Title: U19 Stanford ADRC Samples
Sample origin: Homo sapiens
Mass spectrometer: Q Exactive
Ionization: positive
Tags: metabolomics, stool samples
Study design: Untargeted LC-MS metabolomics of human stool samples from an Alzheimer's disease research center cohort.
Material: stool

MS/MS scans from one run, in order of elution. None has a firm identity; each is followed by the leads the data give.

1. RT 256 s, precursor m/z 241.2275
strong (>30%): 73.0399 [C2H5N2O+] 241.2275 [precursor]
medium (5-30%): 55.0548 [C4H7+] 61.0401 69.0702 [C5H9+] 83.0857 [C6H11+] 95.0856 [C7H11+] 97.1012 [C7H13+] 111.1170 [C8H15+] 198.2214 [C13H28N+ (HNCO lost)]
weak (<5%): 57.0704 [C4H9+] 71.0858 81.0701 [C6H9+] 107.0857 [C8H11+] 109.1013 121.1014 123.1170
What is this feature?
Likely formula C14H28N2O ([M+H]+, ion C14H29N2O+). Confidence 0.87.
Ranked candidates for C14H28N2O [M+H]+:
0.08 4-undecylimidazolidin-2-one, CCCCCCCCCCCC1CNC(=O)N1
0.07 5,5-dipentyl-1,3-diazinan-2-one, CCCCCC1(CCCCC)CNC(=O)NC1
0.04 4,5,6-tri(propan-2-yl)-1,3-diazepan-2-one, CC(C)C1CNC(=O)NC(C(C)C)C1C(C)C
0.03 CCCCCC1(CCCCC)CCNC(=O)N1 (in silico)
0.78 other

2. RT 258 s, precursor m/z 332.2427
strong (>30%): 95.0856 [C7H11+] 149.0599 [C9H9O2+] 251.2009 [C16H27O2+ (CH7NO3 lost)] 279.1956 [C17H27O3+ (2 H2O + NH3 lost)]
medium (5-30%): 67.0548 [C5H7+] 69.0703 [C5H9+] 81.0702 [C6H9+] 93.0702 [C7H9+] 97.0650 [C6H9O+] 107.0859 [C8H11+] 109.1015 [C8H13+] 119.0860 [C9H11+] 121.1016 [C9H13+] 125.0966 [C8H13O+] 133.1016 [C10H13+] 137.0965 [C9H13O+] 150.0637 153.0910 [C9H13O2+] 215.1801 [C16H23+] 233.1906 [C16H25O+ (CH9NO4 lost)] 261.1855 [C17H25O2+ (H9NO3 lost)] 297.2061 [C17H29O4+ (H2O + NH3 lost)]
Identity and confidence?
[M+NH4]+ of C17H30O5; a weak lead is 5-oxoheptadecanedioic acid, O=C(O)CCCCCCCCCCCC(=O)CCCC(=O)O or something close to it. Confidence 0.51.
Ranked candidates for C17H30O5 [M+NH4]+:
0.30 9-oxoheptadecanedioic acid, O=C(O)CCCCCCCC(=O)CCCCCCCC(=O)O
0.04 5-oxoheptadecanedioic acid, O=C(O)CCCCCCCCCCCC(=O)CCCC(=O)O
0.03 6-oxoheptadecanedioic acid, O=C(O)CCCCCCCCCCC(=O)CCCCC(=O)O
0.63 other

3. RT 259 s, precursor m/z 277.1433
strong (>30%): 171.1382 195.1174 [C15H15+ (CH6O4 lost)] 213.1277 [C15H17O+ (CH2O2 + H2O lost)] 277.1436 [precursor]
medium (5-30%): 57.0704 [C4H9+] 80.9481 81.0701 [C6H9+] 88.0758 129.0701 [C10H9+] 143.0857 [C11H11+] 145.0651 [C10H9O+] 157.0493 [C7H9O4+] 157.0648 [C11H9O+] 167.0858 [C13H11+] 172.1416 185.1328 [C14H17+ (C2H4O4 lost)] 196.1205 205.1013 [C16H13+ (H8O4 lost)] 223.1118 [C16H15O+ (3 H2O lost)] 231.1384 [C15H19O2+ (CH2O2 lost)] 258.2698 259.1332 [C16H19O3+ (H2O lost)]
Identity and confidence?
The ion is C16H21O4+. Confidence 0.90.

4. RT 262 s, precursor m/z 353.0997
strong (>30%): 353.0998 [precursor]
medium (5-30%): 90.9766 167.1066 [C10H15O2+]
weak (<5%): 67.0414 80.9479 81.0699 [C6H9+] 93.0698 [C7H9+] 95.0856 [C7H11+] 99.0442 [C5H7O2+] 107.0856 [C8H11+] 120.9463 123.0811 [C8H11O+] 133.1019 [C10H13+] 174.0435 215.1270 240.9021 309.6669
What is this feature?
Likely formula C18H18O6 ([M+Na]+, ion C18H18NaO6+). Confidence 0.72.

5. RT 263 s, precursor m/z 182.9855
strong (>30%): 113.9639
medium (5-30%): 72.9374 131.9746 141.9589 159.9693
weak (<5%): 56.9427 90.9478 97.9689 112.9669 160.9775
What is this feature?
Likely inorganic or metal-containing ion. Confidence 0.80.

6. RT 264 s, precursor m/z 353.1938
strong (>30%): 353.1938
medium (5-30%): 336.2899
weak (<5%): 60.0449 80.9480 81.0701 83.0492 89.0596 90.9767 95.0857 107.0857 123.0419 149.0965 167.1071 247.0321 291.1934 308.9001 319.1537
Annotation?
The ion is C17H30NaO6+. Another ion of the same compound would help confirm this.

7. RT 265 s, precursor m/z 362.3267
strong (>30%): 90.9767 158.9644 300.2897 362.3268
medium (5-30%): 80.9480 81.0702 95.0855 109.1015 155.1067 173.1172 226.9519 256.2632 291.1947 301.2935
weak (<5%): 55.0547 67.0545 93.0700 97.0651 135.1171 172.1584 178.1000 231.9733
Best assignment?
Ion formula probably C20H44NO4+.

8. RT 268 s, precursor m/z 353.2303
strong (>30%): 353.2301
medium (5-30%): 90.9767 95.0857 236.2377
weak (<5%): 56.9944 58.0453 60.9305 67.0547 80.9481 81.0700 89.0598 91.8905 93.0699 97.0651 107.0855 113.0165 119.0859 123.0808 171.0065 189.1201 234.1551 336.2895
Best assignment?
Ion formula probably C18H34NaO5+. A better scan would help confirm this.

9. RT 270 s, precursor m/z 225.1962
strong (>30%): 90.9767 182.1907 [C12H24N+ (HNCO lost)] 225.1963 [precursor]
medium (5-30%): 73.0400 [C2H5N2O+] 83.0856 [C6H11+] 91.0543 [C7H7+] 93.0700 [C7H9+] 95.0856 [C7H11+] 109.1014 [C8H13+] 123.1169 [C9H15+] 126.1280 [C8H16N+ (C5H9NO lost)] 141.1025 [C7H13N2O+ (C6H12 lost)] 158.9644 162.0073 165.0549 165.1642 [C12H21+ (CH4N2O lost)] 183.1939
weak (<5%): 58.0656 [C3H8N+] 69.0702 [C5H9+] 84.9598 166.0584 169.1337 [C9H17N2O+ (C4H8 lost)]
Identity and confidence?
Ion formula probably C13H25N2O+. The call may need more than this one scan. Confidence 0.80.

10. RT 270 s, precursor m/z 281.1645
strong (>30%): 225.1024 [C14H13N2O+ (C4H8 lost)] 239.1180 [C15H15N2O+ (C3H6 lost)] 281.1647 [precursor]
medium (5-30%): 57.0704 [C4H9+] 81.0702 [C6H9+] 82.9451 91.8915 97.1013 [C7H13+] 109.1015 [C8H13+] 122.0967 [C8H12N+] 146.0607 [C9H8NO+] 147.0685 [C9H9NO+•] 168.1752 184.0762 [C12H10NO+ (C6H11N lost)] 188.1076 [C12H14NO+ (C6H7N lost)] 189.1155 [C12H15NO+•] 224.0952 [C14H12N2O+•] 226.1062 234.9615 238.1104 [C15H14N2O+•] 240.1218
weak (<5%): 95.0856 [C7H11+]
What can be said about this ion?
Ion formula probably C18H21N2O+. Confidence 0.73.

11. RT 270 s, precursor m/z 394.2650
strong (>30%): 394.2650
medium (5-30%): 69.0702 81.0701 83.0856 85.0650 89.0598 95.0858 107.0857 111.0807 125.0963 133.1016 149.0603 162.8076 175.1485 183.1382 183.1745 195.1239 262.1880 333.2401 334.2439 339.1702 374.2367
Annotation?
Ion formula probably C21H38NaO5+. What was isolated is the M+1 isotope of that ion. Confidence 0.69.

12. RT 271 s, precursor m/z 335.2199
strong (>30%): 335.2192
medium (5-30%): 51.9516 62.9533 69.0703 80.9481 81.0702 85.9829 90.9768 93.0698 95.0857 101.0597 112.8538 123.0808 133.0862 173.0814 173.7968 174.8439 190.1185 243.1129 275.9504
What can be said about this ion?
Ion formula probably C18H32NaO4+. A better scan would help confirm this.

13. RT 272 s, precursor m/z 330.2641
strong (>30%): 149.0599 [C9H9O2+] 212.2378 [C14H30N+]
medium (5-30%): 69.0702 [C5H9+] 81.0700 [C6H9+] 83.0856 [C6H11+] 89.0599 90.9766 93.0700 [C7H9+] 95.0856 [C7H11+] 99.0805 [C6H11O+] 105.0337 [C7H5O+] 111.0806 [C7H11O+] 121.1013 [C9H13+] 123.0808 [C8H11O+] 125.0963 [C8H13O+] 133.1014 [C10H13+] 135.1170 [C10H15+] 153.0915 [C9H13O2+] 277.2168 [C18H29O2+ (2 H2O + NH3 lost)] 293.2109 294.2145 295.2276 [C18H31O3+ (H2O + NH3 lost)]
Annotation?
Ion formula probably C18H36NO4+. Confidence 0.84.

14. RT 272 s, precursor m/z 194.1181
strong (>30%): 135.0444 [C8H7O2+ (C3H9N lost)] 194.1181 [precursor]
medium (5-30%): 58.0656 [C3H8N+] 89.0598 109.9589 130.0172 133.0862 135.1171 [C10H15+ (CHNO2 lost)]
weak (<5%): 60.0448 [C2H6NO+] 73.0287 [C3H5O2+] 87.0440 [C4H7O2+] 91.8923 93.0701 [C7H9+] 107.0857 [C8H11+ (C3H5NO2 lost)] 108.0748 126.9724 135.0809 [C9H11O+ (C2H5NO lost)] 136.1205 137.0964 [C9H13O+ (C2H3NO lost)] 149.9617 159.1172 170.9735
Annotation?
Ion formula probably C11H16NO2+. Confidence 0.80.
Ranked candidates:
0.30 (3-carboxyphenyl)methyl-trimethylazanium, C[N+](C)(C)Cc1cccc(C(=O)O)c1 as [M]+
0.17 (4-carboxyphenyl)methyl-trimethylazanium, C[N+](C)(C)Cc1ccc(C(=O)O)cc1 as [M]+
0.07 1,3-Benzodioxolylbutanamine, CCC(N)Cc1ccc2c(c1)OCO2 as [M+H]+
0.46 other

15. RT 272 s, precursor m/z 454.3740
strong (>30%): 69.0702 [C5H9+] 89.0598 [C4H9O2+] 133.0863 [C6H13O3+]
medium (5-30%): 55.0547 [C4H7+] 57.0704 [C4H9+] 67.0546 [C5H7+] 71.0859 [C5H11+] 83.0857 [C6H11+] 85.1012 [C6H13+] 90.9767 91.8904 95.0856 [C7H11+] 97.1012 [C7H13+] 109.1013 [C8H13+] 111.1170 [C8H15+] 119.0857 [C9H11+] 125.1326 [C9H17+] 177.1126 [C8H17O4+] 239.1491 [C10H23O6+] 374.7858 382.4166 419.3372 [C23H47O6+ (H2O + NH3 lost)]
Annotation?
Likely formula C23H48O7 ([M+NH4]+, ion C23H52NO7+). Confidence 0.75.
Ranked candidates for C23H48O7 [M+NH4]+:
0.38 CCCCCCCCCCCOCCOCCOCCOCCOCCOCCO
0.04 CCCCCCCCCCCCOCC(O)COCCOCCOCCOCCO
0.58 other

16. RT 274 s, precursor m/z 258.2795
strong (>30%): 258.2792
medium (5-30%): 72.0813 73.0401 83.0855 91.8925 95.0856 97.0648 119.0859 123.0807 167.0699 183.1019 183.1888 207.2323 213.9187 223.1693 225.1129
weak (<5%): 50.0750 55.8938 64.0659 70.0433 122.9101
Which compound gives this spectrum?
Ion formula probably C16H36NO+.

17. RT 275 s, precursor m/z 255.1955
strong (>30%): 83.0857 [C6H11+] 95.0856 [C7H11+] 107.0857 [C8H11+] 109.1014 [C8H13+] 121.1014 [C9H13+] 179.1432 [C12H19O+ (C3H8O2 lost)] 191.1797 [C14H23+ (CH2O2 + H2O lost)] 219.1746 [C15H23O+ (2 H2O lost)] 237.1850 [C15H25O2+ (H2O lost)]
medium (5-30%): 69.0702 [C5H9+] 99.0804 [C6H11O+] 111.0806 [C7H11O+] 113.0598 [C6H9O2+] 123.0807 [C8H11O+] 135.1172 [C10H15+] 137.0964 [C9H13O+] 161.1328 [C12H17+ (C3H10O3 lost)] 177.1639 [C13H21+ (C2H6O3 lost)] 192.1835 201.1643 [C15H21+ (3 H2O lost)] 212.2372 238.1882
Identity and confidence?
Likely formula C15H26O3 ([M+H]+, ion C15H27O3+). Confidence 0.86.

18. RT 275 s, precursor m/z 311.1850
strong (>30%): 209.1174 [C12H17O3+] 237.1124 [C13H17O4+ (C4H10O lost)]
medium (5-30%): 57.0705 [C4H9+] 67.0546 [C5H7+] 81.0701 [C6H9+] 91.8909 95.0857 [C7H11+] 99.0442 [C5H7O2+] 99.0807 [C6H11O+] 107.0859 [C8H11+] 109.1016 [C8H13+] 121.1017 [C9H13+] 125.0966 [C8H13O+] 133.1016 [C10H13+] 155.1070 [C9H15O2+] 238.1161 248.9008 255.1234 [C13H19O5+ (C4H8 lost)] 269.1361 270.1399 275.2004 293.2114
Best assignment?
Likely formula C17H26O5 ([M+H]+, ion C17H27O5+). A better scan would help confirm this. Confidence 0.82.

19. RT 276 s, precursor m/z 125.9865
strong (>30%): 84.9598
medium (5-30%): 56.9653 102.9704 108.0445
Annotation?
Likely calcium adduct ion: CaC3H4NO2+. Confidence 0.65.

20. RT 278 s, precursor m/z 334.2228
strong (>30%): 125.0964 [C8H13O+] 171.1018 [C9H15O3+] 189.1125 [C9H17O4+]
medium (5-30%): 83.0858 [C6H11+] 86.0966 97.1013 [C7H13+] 190.1160 288.1595 289.1629
weak (<5%): 90.9769 107.0857 [C8H11+] 126.0997 149.0965 153.0913 299.1855 [C16H27O5+ (H2O + NH3 lost)]
Best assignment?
[M+NH4]+ of C16H28O6; a weak lead is 9-(hexanoyloxymethoxy)-9-oxononanoic acid, CCCCCC(=O)OCOC(=O)CCCCCCCC(=O)O or something close to it. Confidence 0.50.
Ranked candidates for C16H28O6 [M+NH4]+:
0.29 9-(hexanoyloxymethoxy)-9-oxononanoic acid, CCCCCC(=O)OCOC(=O)CCCCCCCC(=O)O
0.71 other

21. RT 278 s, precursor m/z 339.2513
strong (>30%): 211.0943 [C9H16NaO4+] 339.2509 [precursor]
medium (5-30%): 90.9766 95.0856 [C7H11+] 109.1012 [C8H13+] 123.0801 [C8H11O+] 212.0973 267.7368 305.2110
weak (<5%): 67.0546 [C5H7+] 71.0495 [C4H7O+] 90.8723 93.0362 121.1009 [C9H13+] 159.9143 213.9220 323.1101
Best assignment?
Ion formula probably C18H36NaO4+. A better scan would help confirm this. Confidence 0.78.
Ranked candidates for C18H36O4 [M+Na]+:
0.31 9,10-Dihydroxystearic acid, CCCCCCCCC(O)C(O)CCCCCCCC(=O)O
0.69 other

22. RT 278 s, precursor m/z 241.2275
strong (>30%): 73.0399 [C2H5N2O+] 198.2220 [C13H28N+ (HNCO lost)] 241.2274 [precursor]
medium (5-30%): 55.0547 [C4H7+] 57.0703 [C4H9+] 69.0702 [C5H9+] 71.0860 [C5H11+] 81.0701 [C6H9+] 83.0857 [C6H11+] 85.0651 [C5H9O+] 95.0856 [C7H11+] 97.0649 [C6H9O+] 97.1014 [C7H13+] 99.0443 111.1172 [C8H15+] 123.0806 [C8H11O+] 131.9745 135.0805 147.1170 159.9692 177.9802 199.2256
Identity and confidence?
Likely formula C14H28N2O ([M+H]+, ion C14H29N2O+). Confidence 0.86.
Ranked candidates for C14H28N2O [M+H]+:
0.08 5,5-dipentyl-1,3-diazinan-2-one, CCCCCC1(CCCCC)CNC(=O)NC1
0.08 4-undecylimidazolidin-2-one, CCCCCCCCCCCC1CNC(=O)N1
0.84 other
